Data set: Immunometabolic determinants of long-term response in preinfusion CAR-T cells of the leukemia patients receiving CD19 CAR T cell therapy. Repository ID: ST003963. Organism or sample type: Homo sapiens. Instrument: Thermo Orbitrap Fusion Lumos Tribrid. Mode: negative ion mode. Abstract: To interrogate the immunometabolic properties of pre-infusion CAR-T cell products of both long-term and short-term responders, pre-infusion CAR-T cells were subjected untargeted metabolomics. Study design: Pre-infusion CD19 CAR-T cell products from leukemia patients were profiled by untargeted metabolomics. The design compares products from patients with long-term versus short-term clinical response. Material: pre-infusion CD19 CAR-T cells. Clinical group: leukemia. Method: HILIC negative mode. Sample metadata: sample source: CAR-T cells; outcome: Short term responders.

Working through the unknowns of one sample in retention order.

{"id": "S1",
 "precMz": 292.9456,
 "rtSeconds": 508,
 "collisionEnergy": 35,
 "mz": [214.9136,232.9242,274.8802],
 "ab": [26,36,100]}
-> Reads as inorganic or metal-containing ion. The spectrum may be mixed.

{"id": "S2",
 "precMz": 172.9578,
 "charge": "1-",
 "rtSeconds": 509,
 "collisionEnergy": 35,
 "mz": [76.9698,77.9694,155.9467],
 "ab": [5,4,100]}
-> Reads as inorganic or metal-containing ion. This scan alone may not settle the call.

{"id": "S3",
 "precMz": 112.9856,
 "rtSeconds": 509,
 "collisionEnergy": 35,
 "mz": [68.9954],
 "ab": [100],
 "label": ["CF3-"]}
-> [M-H]- of C2HF3O2; best candidate, uncertain: Trifluoroacetic acid, O=C(O)C(F)(F)F. Class: Carboxylic acids and derivatives. This scan alone may not settle the call.
Possible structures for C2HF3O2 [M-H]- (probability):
- Trifluoroacetic acid, O=C(O)C(F)(F)F, p=0.50
- 2,2-difluoro-2-hydroxyacetyl fluoride, O=C(F)C(O)(F)F, p=0.08
- 3,3,4-trifluorodioxetane, FC1OOC1(F)F, p=0.03
- other, p=0.39

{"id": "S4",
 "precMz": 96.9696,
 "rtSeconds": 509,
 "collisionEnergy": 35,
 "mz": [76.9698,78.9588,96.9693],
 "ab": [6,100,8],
 "label": ["","O3P-","H2O4P- precursor"]}
-> Tentative composition H2O4P-. Possibly formed in the source.

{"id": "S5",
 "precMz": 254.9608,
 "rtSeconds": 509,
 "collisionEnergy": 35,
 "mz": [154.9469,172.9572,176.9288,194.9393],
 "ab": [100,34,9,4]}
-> Reads as inorganic or metal-containing ion. The spectrum may be mixed.

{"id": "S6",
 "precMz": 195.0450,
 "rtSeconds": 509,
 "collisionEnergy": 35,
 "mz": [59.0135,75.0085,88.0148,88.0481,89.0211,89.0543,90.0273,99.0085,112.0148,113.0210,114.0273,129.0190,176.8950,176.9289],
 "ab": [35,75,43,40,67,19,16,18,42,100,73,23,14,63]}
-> Tentative composition C5H11N2O4S-. This spectrum alone may not be enough to confirm it. Much of the strong signal is not assigned to this ion.

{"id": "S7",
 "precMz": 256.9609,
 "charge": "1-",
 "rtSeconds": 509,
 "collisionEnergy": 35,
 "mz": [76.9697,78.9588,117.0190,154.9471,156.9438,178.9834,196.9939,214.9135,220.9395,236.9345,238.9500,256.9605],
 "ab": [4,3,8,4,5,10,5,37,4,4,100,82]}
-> Reads as inorganic or metal-containing ion.

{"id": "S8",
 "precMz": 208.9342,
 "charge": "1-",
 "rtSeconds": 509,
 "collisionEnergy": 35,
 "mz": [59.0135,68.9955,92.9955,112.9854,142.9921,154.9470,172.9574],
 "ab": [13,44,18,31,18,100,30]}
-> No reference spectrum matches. No formula scored well. Neutral losses: HCl to 172.9574.
